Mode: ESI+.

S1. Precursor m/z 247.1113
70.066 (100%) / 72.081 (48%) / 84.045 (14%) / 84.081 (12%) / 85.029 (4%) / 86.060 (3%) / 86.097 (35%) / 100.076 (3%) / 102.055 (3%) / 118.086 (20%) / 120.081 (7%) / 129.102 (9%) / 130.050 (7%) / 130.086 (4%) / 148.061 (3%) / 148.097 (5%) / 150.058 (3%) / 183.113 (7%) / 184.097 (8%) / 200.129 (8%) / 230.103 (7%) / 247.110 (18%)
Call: [M+H]+ of C10H18N2O3S; probably Prolyl-Methionine, CSCCC(NC(=O)C1CCCN1)C(=O)O or a near isomer. Likely class: Carboxylic acids and derivatives. Confidence 0.72. Eluted at 0.4 min.
Chance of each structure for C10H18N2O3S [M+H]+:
  Prolyl-Methionine, CSCCC(NC(=O)C1CCCN1)C(=O)O: 0.72
  other: 0.28
Fragment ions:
  70.066: C4H8N+
  72.081: C4H10N+
  84.045: C4H6NO+
  84.081: C5H10N+
  85.029: C4H5O2+
  86.097: C5H12N+
  118.086: C5H12NO2+
  120.081: C8H10N+
  129.102: C6H13N2O+
  130.050: C5H8NO3+
  130.086: C6H12NO2+
  148.097: C6H14NO3+ (C4H5NS lost)
  183.113: C9H15N2O2+ (CH4OS lost)
  184.097: C9H14NO3+ (CH5NS lost)
  200.129: C10H18NO3+ (HNS lost)
  247.110: C10H19N2O3S+ precursor

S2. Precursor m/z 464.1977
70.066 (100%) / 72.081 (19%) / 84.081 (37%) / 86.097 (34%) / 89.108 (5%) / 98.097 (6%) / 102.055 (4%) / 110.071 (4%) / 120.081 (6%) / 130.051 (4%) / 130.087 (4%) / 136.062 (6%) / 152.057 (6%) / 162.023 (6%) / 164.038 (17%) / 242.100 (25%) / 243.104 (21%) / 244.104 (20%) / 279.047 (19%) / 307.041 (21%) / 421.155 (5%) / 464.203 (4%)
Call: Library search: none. Formula: undetermined. Small ions: 120.081 C8H10N+, 98.097 C6H12N+, 86.097 C5H12N+, 84.081 C5H10N+, 72.081 C4H10N+, 70.066 C4H8N+. Possible markers: 86.097 (leucine or isoleucine immonium), 84.081 (lysine or pipecolate immonium), 70.066 (proline immonium). Eluted at 0.5 min.

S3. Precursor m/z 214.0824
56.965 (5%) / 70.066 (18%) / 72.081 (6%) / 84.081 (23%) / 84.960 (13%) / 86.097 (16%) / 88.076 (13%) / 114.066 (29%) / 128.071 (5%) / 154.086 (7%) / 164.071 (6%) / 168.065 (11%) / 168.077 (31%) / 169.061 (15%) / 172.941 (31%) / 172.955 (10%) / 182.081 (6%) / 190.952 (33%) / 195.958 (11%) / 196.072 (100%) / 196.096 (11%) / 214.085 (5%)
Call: Likely formula C8H11N3O4 ([M+H]+, ion C8H12N3O4+). Confidence 0.84. Eluted at 0.6 min.
Fragment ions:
  70.066: C4H8N+
  72.081: C4H10N+
  84.081: C5H10N+
  86.097: C5H12N+
  88.076: C4H10NO+
  114.066: C4H8N3O+
  128.071: C6H10NO2+ (C2H2N2O2 lost)
  168.077: C7H10N3O2+ (CH2O2 lost)
  169.061: C7H9N2O3+ (CH3NO lost)
  196.072: C8H10N3O3+ (H2O lost)

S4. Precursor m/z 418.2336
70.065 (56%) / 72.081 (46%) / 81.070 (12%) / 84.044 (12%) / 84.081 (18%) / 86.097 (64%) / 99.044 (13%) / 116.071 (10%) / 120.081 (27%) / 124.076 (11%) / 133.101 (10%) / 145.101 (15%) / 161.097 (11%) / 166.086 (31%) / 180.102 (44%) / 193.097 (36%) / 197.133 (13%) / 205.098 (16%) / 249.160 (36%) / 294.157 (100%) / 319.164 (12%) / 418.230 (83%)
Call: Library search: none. Formula candidates: C22H32N3O5+ 0.60. The first would be C22H31N3O5 as [M+H]+. If C22H32N3O5+: fragment formulas: 319.164 C17H23N2O4+, 249.160 C14H21N2O2+, 205.098 C11H13N2O2+, 197.133 C15H17+, 193.097 C10H13N2O2+, 180.102 C10H14NO2+, 166.086 C9H12NO2+, 161.097 C11H13O+, 145.101 C11H13+, 133.101 C10H13+, 124.076 C7H10NO+, 120.081 C8H10N+, 116.071 C5H10NO2+, 99.044 C5H7O2+, 86.097 C5H12N+, 84.081 C5H10N+, 84.044 C4H6NO+, 81.070 C6H9+, 72.081 C4H10N+, 70.065 C4H8N+. Eluted at 3.2 min.

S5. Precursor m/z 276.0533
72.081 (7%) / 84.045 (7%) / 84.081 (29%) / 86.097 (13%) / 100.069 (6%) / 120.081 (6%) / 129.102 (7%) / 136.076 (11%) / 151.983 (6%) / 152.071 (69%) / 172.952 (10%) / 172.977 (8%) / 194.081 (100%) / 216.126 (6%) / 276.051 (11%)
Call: Ion formula probably C10H14NO6S+. Confidence 0.67. Eluted at 0.9 min.
Fragment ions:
  72.081: C4H10N+
  84.045: C4H6NO+
  84.081: C5H10N+
  120.081: C8H10N+
  136.076: C8H10NO+
  152.071: C8H10NO2+
  194.081: C10H12NO3+ (H2O3S lost)
  276.051: C10H14NO6S+ precursor

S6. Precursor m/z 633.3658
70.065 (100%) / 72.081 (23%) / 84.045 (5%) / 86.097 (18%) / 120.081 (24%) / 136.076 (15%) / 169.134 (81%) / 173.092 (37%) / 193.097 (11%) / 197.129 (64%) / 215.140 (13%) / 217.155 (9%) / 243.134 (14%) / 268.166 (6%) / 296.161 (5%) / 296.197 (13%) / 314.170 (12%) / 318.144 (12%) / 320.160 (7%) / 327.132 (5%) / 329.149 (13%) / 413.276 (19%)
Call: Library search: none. Formula: undetermined. Small ions: 173.092 C7H13N2O3+, 169.134 C9H17N2O+, 136.076 C8H10NO+, 120.081 C8H10N+, 86.097 C5H12N+, 72.081 C4H10N+, 70.065 C4H8N+. Possible markers: 120.081 (phenylalanine immonium), 86.097 (leucine or isoleucine immonium), 70.065 (proline immonium). Eluted at 3.1 min.

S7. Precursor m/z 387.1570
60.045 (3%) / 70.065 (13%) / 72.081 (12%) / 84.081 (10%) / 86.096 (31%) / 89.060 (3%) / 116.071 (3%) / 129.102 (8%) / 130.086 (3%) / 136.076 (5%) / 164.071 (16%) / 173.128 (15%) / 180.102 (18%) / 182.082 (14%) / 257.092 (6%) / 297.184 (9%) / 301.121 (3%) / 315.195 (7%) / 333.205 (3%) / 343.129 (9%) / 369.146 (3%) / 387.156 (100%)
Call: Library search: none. Formula: undetermined. Precursor loses H2O to 369.146. Small ions: 136.076 C8H10NO+, 129.102 C6H13N2O+, 116.071 C5H10NO2+, 89.060 C4H9O2+, 86.096 C5H12N+, 84.081 C5H10N+, 72.081 C4H10N+, 70.065 C4H8N+, 60.045 C2H6NO+. Possible markers: 136.076 (tyrosine immonium), 86.096 (leucine or isoleucine immonium), 84.081 (lysine or pipecolate immonium). Eluted at 2.4 min.

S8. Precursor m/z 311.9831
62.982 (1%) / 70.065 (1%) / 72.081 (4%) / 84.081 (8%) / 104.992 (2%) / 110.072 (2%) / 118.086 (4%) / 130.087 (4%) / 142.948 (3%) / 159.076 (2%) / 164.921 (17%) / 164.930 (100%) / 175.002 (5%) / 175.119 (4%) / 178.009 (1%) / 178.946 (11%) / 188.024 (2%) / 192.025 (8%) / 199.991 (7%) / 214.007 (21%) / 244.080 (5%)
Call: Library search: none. Formula: undetermined. Precursor loses H3PO4 to 214.007. Small ions: 84.081 C5H10N+. Eluted at 0.3 min.

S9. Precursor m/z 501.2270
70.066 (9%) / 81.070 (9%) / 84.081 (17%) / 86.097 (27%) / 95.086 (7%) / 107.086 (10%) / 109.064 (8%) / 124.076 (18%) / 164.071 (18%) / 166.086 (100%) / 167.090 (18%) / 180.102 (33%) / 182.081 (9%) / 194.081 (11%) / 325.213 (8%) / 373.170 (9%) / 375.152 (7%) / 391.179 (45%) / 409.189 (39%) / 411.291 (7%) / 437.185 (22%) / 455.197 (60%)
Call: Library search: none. Formula candidates: C23H37N2O8S+ 0.14. Small ions: 124.076 C7H10NO+, 107.086 C8H11+, 95.086 C7H11+, 86.097 C5H12N+, 84.081 C5H10N+, 81.070 C6H9+, 70.066 C4H8N+. Possible markers: 86.097 (leucine or isoleucine immonium), 84.081 (lysine or pipecolate immonium). Eluted at 3.4 min.

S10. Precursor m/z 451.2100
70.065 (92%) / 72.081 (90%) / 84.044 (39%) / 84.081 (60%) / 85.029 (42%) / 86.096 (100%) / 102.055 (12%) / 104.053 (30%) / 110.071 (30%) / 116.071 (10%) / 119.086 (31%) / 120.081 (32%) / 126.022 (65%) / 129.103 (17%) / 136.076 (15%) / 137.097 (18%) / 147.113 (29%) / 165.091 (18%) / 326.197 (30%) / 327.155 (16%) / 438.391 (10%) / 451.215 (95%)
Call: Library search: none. Formula candidates: C19H35N2O8S+ 0.09. Small ions: 147.113 C6H15N2O2+, 137.097 C9H13O+, 129.103 C6H13N2O+, 120.081 C8H10N+, 119.086 C9H11+, 116.071 C5H10NO2+, 110.071 C5H8N3+, 102.055 C4H8NO2+, 86.096 C5H12N+, 85.029 C4H5O2+, 84.081 C5H10N+, 84.044 C4H6NO+, 72.081 C4H10N+, 70.065 C4H8N+. Possible markers: 120.081 (phenylalanine immonium), 110.071 (histidine immonium), 86.096 (leucine or isoleucine immonium). Eluted at 2.5 min.

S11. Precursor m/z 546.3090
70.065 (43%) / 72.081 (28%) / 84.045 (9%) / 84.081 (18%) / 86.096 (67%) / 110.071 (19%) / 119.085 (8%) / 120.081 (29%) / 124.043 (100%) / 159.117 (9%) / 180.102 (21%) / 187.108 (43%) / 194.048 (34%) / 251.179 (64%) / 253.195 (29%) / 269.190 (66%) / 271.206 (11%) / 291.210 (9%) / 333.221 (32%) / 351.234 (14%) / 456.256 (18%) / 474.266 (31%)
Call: Ion formula probably C30H44NO8+. This spectrum alone may not be enough to confirm it. Confidence 0.55. Eluted at 3.2 min.
Fragment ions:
  119.085: C9H11+
  159.117: C12H15+
  180.102: C10H14NO2+
  251.179: C19H23+
  253.195: C19H25+
  269.190: C19H25O+
  271.206: C19H27O+
  291.210: C22H27+
  333.221: C24H29O+
  351.234: C24H31O2+
  474.266: C30H36NO4+ (H8O4 lost)

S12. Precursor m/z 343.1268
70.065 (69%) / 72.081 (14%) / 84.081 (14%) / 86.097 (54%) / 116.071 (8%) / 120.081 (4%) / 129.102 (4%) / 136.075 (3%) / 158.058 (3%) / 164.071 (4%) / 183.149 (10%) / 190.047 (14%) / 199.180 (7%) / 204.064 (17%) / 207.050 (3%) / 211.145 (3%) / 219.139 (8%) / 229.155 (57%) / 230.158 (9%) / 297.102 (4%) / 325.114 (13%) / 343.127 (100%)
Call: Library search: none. Formula: undetermined. Small ions: 129.102 C6H13N2O+, 120.081 C8H10N+, 116.071 C5H10NO2+, 86.097 C5H12N+, 84.081 C5H10N+, 72.081 C4H10N+, 70.065 C4H8N+. Possible markers: 86.097 (leucine or isoleucine immonium), 84.081 (lysine or pipecolate immonium), 70.065 (proline immonium). Eluted at 2.7 min.

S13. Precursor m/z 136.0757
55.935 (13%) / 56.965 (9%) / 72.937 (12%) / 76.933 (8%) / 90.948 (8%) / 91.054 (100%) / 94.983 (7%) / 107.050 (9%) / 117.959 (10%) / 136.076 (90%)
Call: Composition C8H10NO+; not identified further. This scan alone may not settle the call. Confidence 0.98. Eluted at 1.5 min.
Fragment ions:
  91.054: C7H7+ (CH3NO lost)
  107.050: C7H7O+ (CH3N lost)
  136.076: C8H10NO+ precursor

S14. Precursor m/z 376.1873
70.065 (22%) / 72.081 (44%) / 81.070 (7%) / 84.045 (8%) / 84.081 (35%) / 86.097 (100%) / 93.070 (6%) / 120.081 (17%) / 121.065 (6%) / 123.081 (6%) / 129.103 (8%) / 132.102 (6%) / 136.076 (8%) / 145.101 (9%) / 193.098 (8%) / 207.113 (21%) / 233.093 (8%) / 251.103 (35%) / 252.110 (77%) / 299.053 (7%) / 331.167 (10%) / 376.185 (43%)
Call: Ion formula probably C19H26N3O5+. Another ion of the same compound would help confirm this. Confidence 0.78. Eluted at 2.9 min.
Fragment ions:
  70.065: C4H8N+
  72.081: C4H10N+
  81.070: C6H9+
  84.045: C4H6NO+
  84.081: C5H10N+
  86.097: C5H12N+
  93.070: C7H9+
  120.081: C8H10N+
  121.065: C8H9O+
  123.081: C8H11O+
  129.103: C6H13N2O+
  132.102: C6H14NO2+
  136.076: C8H10NO+
  145.101: C11H13+
  207.113: C11H15N2O2+
  233.093: C12H13N2O3+
  251.103: C12H15N2O4+
  252.110: C12H16N2O4+•
  331.167: C18H23N2O4+ (CH3NO lost)
  376.185: C19H26N3O5+ precursor

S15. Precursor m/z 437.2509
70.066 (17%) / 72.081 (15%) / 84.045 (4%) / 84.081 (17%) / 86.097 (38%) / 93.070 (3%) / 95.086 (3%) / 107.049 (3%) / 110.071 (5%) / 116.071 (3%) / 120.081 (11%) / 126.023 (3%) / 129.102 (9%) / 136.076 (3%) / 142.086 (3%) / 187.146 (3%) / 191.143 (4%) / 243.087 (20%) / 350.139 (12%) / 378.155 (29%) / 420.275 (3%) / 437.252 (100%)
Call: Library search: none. Formula: undetermined. Small ions: 129.102 C6H13N2O+, 120.081 C8H10N+, 116.071 C5H10NO2+, 110.071 C5H8N3+, 95.086 C7H11+, 93.070 C7H9+, 86.097 C5H12N+, 84.081 C5H10N+, 84.045 C4H6NO+, 72.081 C4H10N+, 70.066 C4H8N+. Possible markers: 120.081 (phenylalanine immonium), 86.097 (leucine or isoleucine immonium), 84.081 (lysine or pipecolate immonium). Eluted at 2.9 min.
